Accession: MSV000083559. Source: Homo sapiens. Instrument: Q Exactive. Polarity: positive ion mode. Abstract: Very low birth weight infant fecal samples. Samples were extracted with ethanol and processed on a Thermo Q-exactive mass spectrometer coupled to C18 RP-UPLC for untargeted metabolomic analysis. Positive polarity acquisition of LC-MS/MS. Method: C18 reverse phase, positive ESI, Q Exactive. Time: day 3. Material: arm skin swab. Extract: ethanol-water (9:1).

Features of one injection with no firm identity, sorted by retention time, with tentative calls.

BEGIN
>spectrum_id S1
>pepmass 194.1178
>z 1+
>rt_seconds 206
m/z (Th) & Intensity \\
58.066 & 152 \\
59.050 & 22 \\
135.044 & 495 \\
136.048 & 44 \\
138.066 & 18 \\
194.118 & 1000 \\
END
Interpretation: Tentatively (4-carboxyphenyl)methyl-trimethylazanium, C[N+](C)(C)Cc1ccc(C(=O)O)cc1 or a related isomer (C11H16NO2, [M]+). Estimated probability 0.52.
Ranked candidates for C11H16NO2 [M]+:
  (4-carboxyphenyl)methyl-trimethylazanium, C[N+](C)(C)Cc1ccc(C(=O)O)cc1: 40%
  (3-carboxyphenyl)methyl-trimethylazanium, C[N+](C)(C)Cc1cccc(C(=O)O)c1: 6%
  not listed: 54%
Annotated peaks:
  58.066: C3H8N+
  59.050: C3H7O+
  135.044: C8H7O2+ (C3H9N lost)
  194.118: C11H16NO2+ precursor

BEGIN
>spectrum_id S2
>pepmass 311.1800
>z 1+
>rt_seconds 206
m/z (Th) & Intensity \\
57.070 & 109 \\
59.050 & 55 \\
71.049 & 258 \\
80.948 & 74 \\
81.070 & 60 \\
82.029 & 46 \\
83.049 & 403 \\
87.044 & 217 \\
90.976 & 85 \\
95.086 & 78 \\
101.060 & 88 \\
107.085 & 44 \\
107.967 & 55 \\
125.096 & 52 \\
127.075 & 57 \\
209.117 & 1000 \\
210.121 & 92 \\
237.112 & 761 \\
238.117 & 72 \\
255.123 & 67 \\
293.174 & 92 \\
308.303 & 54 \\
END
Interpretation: By mass alone: 95.086 C7H11+, 87.044 C4H7O2+, 81.070 C6H9+, 59.050 C3H7O+, 57.070 C4H9+. No confident formula. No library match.

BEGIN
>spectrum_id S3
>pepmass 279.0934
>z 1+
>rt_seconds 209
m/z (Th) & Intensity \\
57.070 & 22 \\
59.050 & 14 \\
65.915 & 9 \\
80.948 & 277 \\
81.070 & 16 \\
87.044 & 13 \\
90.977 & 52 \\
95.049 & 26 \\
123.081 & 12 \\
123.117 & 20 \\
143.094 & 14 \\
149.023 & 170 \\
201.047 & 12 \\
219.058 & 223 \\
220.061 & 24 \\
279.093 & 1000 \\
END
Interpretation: The ion is C18H16OP+.

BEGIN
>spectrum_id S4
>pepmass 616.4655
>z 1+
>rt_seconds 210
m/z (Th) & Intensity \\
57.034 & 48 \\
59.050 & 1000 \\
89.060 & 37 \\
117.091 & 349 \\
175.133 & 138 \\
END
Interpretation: Likely PPG (10), CC(O)COC(C)COC(C)COC(C)COC(C)COC(C)COC(C)COC(C)COC(C)COC(C)CO (C30H62O11, [M+NH4]+). Class: Organooxygen compounds. Estimated probability 0.80.
Ranked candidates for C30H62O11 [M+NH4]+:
  PPG (10), CC(O)COC(C)COC(C)COC(C)COC(C)COC(C)COC(C)COC(C)COC(C)COC(C)CO: 80%
  CC(O)COC(C)COC(C)COC(C)COC(C)COCC(C)OCC(C)OCC(C)OCC(C)OCC(C)O: 6%
  not listed: 14%
Annotated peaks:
  57.034: C3H5O+
  59.050: C3H7O+
  117.091: C6H13O2+
  175.133: C9H19O3+

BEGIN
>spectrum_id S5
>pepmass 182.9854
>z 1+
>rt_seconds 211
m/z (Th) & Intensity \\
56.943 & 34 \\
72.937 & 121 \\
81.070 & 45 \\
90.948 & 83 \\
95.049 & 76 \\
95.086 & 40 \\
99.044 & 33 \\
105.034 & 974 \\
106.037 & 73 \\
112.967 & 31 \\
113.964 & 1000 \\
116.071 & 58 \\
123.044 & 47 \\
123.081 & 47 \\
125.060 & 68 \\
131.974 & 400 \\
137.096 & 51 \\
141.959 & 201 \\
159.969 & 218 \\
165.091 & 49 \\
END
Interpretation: Likely inorganic or metal-containing ion. Estimated probability 0.80.

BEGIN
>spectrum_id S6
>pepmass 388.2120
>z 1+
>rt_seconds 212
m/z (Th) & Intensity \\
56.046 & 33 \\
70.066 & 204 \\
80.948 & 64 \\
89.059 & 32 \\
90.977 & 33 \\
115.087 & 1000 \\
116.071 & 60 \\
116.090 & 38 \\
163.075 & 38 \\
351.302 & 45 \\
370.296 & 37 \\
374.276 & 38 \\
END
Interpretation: By mass alone: 116.071 C5H10NO2+, 115.087 C5H11N2O+, 70.066 C4H8N+. No confident formula. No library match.

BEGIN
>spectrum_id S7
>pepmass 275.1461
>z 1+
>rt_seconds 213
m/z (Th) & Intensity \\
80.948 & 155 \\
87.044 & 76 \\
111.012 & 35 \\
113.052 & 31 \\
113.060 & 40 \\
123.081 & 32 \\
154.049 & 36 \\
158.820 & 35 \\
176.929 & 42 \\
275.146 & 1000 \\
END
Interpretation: By mass alone: 123.081 C8H11O+. No confident formula. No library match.

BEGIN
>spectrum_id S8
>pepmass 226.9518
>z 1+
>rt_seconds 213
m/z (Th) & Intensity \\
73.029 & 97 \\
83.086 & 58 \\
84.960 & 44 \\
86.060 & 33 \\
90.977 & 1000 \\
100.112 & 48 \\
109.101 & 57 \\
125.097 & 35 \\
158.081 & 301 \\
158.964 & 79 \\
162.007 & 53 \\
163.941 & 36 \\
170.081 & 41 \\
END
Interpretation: Reads as salt cluster ion (C3HO4F3Na3+). This scan alone may not settle the call. Estimated probability 0.92.

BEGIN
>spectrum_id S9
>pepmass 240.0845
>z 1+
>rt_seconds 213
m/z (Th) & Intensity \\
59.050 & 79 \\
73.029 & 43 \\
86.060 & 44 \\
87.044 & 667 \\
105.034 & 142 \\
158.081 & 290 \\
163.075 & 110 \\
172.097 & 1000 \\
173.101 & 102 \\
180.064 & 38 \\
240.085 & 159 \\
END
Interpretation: Likely formula C9H15NO5 ([M+Na]+, ion C9H15NNaO5+). Another ion of the same compound would help confirm this. Estimated probability 0.75.
Annotated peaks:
  59.050: C3H7O+
  73.029: C3H5O2+
  86.060: C4H8NO+
  87.044: C4H7O2+
  105.034: C7H5O+
  158.081: C7H12NO3+ (C2H3NaO2 lost)
  172.097: C8H14NO3+ (CHNaO2 lost)
  240.085: C9H15NNaO5+ precursor

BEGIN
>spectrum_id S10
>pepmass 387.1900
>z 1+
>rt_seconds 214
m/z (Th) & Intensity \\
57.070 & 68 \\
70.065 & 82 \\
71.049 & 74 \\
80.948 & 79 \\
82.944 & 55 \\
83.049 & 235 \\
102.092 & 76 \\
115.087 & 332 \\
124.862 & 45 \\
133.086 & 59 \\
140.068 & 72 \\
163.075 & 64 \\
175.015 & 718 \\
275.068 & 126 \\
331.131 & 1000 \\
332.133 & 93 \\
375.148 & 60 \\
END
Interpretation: Ion formula probably C21H27N2O5+. This scan alone may not settle the call. Estimated probability 0.74.
Annotated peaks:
  57.070: C4H9+
  70.065: C4H8N+
  71.049: C4H7O+
  83.049: C5H7O+
  102.092: C5H12NO+
  115.087: C5H11N2O+
  163.075: C10H11O2+
  275.068: C13H11N2O5+
  331.131: C17H19N2O5+ (C4H8 lost)

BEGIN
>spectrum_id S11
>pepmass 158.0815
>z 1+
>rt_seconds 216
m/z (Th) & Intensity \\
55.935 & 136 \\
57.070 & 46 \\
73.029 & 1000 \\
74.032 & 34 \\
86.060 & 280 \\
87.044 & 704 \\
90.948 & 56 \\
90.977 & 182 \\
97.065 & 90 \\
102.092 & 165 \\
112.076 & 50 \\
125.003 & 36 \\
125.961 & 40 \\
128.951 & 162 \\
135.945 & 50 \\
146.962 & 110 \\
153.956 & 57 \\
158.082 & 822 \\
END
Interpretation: Ion formula probably C7H12NO3+. Estimated probability 0.81.
Annotated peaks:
  57.070: C4H9+
  73.029: C3H5O2+ (C4H7NO lost)
  86.060: C4H8NO+ (C3H4O2 lost)
  87.044: C4H7O2+ (C3H5NO lost)
  97.065: C6H9O+ (CH3NO2 lost)
  102.092: C5H12NO+ (C2O2 lost)
  112.076: C6H10NO+ (CH2O2 lost)
  158.082: C7H12NO3+ precursor

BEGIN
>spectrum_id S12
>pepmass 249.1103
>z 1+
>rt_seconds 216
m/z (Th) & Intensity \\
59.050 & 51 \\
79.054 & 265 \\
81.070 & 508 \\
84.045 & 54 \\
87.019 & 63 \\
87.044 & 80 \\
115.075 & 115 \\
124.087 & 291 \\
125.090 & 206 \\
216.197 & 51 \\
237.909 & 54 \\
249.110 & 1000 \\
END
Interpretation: Likely formula C12H18O4 ([M+Na]+, ion C12H18NaO4+). Estimated probability 0.72.
Annotated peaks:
  59.050: C3H7O+
  79.054: C6H7+
  81.070: C6H9+
  87.044: C4H7O2+
  115.075: C6H11O2+
  249.110: C12H18NaO4+ precursor

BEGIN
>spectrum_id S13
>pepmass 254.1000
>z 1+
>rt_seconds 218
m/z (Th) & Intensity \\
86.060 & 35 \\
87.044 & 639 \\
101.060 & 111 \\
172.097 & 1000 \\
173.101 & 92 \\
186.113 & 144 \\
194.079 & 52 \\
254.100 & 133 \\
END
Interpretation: Tentatively 2-[acetyl(2-acetyloxyethyl)amino]ethyl acetate, CC(=O)OCCN(CCOC(C)=O)C(C)=O (C10H17NO5, [M+Na]+). Estimated probability 0.65.
Ranked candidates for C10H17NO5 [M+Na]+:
  2-[acetyl(2-acetyloxyethyl)amino]ethyl acetate, CC(=O)OCCN(CCOC(C)=O)C(C)=O: 65%
  not listed: 35%
Annotated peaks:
  87.044: C4H7O2+
  101.060: C5H9O2+
  172.097: C8H14NO3+ (C2H3NaO2 lost)
  186.113: C9H16NO3+ (CHNaO2 lost)
  194.079: C8H13NNaO3+ (C2H4O2 lost)
  254.100: C10H17NNaO5+ precursor

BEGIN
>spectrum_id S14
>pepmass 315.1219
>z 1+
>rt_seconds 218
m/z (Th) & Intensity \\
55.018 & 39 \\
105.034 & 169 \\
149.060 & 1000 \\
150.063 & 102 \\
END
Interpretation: Likely Diethylene glycol dibenzoate, O=C(OCCOCCOC(=O)c1ccccc1)c1ccccc1 (C18H18O5, [M+H]+). Estimated probability 0.84.
Ranked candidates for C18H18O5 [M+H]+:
  Diethylene glycol dibenzoate, O=C(OCCOCCOC(=O)c1ccccc1)c1ccccc1: 84%
  not listed: 16%
Annotated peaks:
  105.034: C7H5O+ benzoyl
  149.060: C9H9O2+

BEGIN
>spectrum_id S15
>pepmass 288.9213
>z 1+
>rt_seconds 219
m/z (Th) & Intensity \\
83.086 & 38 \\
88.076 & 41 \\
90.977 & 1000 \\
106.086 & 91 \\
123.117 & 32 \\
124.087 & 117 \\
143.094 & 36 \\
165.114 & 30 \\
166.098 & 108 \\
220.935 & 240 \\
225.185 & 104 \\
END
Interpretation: Likely inorganic or metal-containing ion. Estimated probability 0.80.

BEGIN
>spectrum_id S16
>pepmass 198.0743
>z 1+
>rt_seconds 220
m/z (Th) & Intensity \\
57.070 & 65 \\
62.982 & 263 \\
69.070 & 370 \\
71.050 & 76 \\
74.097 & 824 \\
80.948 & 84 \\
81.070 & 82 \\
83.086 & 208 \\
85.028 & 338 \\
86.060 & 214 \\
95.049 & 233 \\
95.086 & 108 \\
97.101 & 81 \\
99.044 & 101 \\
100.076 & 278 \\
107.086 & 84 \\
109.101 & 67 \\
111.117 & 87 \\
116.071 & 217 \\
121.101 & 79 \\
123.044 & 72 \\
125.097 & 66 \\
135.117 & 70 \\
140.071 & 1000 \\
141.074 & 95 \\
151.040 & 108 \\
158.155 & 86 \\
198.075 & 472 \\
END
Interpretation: By mass alone: 116.071 C5H10NO2+, 95.086 C7H11+, 86.060 C4H8NO+, 85.028 C4H5O2+, 83.086 C6H11+, 74.097 C4H12N+, 69.070 C5H9+, 57.070 C4H9+. No confident formula. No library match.

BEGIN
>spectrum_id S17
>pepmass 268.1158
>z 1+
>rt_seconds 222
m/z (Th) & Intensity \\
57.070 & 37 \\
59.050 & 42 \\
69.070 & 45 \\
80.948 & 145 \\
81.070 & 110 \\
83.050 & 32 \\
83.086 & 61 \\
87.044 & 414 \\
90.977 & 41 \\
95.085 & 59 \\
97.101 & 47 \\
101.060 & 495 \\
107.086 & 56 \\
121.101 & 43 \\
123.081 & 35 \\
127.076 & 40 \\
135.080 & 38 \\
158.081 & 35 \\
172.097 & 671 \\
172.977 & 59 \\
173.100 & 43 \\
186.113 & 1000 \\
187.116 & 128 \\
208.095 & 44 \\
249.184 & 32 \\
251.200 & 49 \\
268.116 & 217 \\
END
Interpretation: By mass alone: 107.086 C8H11+, 95.085 C7H11+, 87.044 C4H7O2+, 83.086 C6H11+, 81.070 C6H9+. Formula candidates: C11H17F3NO3+ 0.09. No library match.

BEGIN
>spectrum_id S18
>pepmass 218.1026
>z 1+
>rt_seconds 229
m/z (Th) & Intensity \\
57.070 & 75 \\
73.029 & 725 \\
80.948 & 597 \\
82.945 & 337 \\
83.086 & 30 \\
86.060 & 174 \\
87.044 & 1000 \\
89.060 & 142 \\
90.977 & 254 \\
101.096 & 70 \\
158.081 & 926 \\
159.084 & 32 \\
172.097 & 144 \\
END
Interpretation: Likely formula C9H15NO5 ([M+H]+, ion C9H16NO5+). Estimated probability 0.82.
Annotated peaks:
  57.070: C4H9+
  73.029: C3H5O2+
  86.060: C4H8NO+
  87.044: C4H7O2+
  89.060: C4H9O2+
  101.096: C6H13O+
  158.081: C7H12NO3+ (C2H4O2 lost)
  172.097: C8H14NO3+ (CH2O2 lost)

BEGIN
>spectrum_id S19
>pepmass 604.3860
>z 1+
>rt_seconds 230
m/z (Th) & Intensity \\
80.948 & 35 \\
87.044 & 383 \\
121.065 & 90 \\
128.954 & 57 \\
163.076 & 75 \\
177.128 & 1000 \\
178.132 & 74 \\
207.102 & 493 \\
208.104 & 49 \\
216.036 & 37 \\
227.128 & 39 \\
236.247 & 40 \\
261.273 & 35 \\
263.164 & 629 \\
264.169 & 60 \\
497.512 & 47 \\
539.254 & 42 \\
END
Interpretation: Likely Cc1cc(CCC(=O)OCCOCCOCCOC(=O)CCc2cc(C)c(O)c(C(C)(C)C)c2)cc(C(C)(C)C)c1O (C34H50O8, [M+NH4]+). Class: Benzene and substituted derivatives. Estimated probability 0.85.
Ranked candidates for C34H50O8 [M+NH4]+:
  Cc1cc(CCC(=O)OCCOCCOCCOC(=O)CCc2cc(C)c(O)c(C(C)(C)C)c2)cc(C(C)(C)C)c1O: 85%
  not listed: 15%
Annotated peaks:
  87.044: C4H7O2+
  121.065: C8H9O+
  163.076: C10H11O2+
  177.128: C12H17O+
  207.102: C12H15O3+
  263.164: C16H23O3+
